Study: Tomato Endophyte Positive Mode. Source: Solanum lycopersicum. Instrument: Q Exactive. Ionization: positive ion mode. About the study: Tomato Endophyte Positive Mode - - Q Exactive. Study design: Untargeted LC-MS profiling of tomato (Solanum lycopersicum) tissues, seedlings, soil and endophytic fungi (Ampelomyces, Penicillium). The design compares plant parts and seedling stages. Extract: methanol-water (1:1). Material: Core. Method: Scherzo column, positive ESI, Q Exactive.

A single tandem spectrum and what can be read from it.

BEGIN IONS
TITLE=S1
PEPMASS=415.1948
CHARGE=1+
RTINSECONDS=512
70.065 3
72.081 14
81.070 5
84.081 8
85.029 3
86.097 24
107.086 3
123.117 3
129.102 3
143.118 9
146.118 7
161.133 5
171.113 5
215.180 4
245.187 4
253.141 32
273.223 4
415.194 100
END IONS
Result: Candidate ion formulas, none certain: C16H27N6O7+, score 0.10. Precursor loses C6H10O5 to 253.141. Low-mass fragments fit 161.133 C12H17+, 146.118 C7H16NO2+, 129.102 C6H13N2O+, 123.117 C9H15+, 107.086 C8H11+, 86.097 C5H12N+, 85.029 C4H5O2+, 84.081 C5H10N+, 81.070 C6H9+, 72.081 C4H10N+, 70.065 C4H8N+.
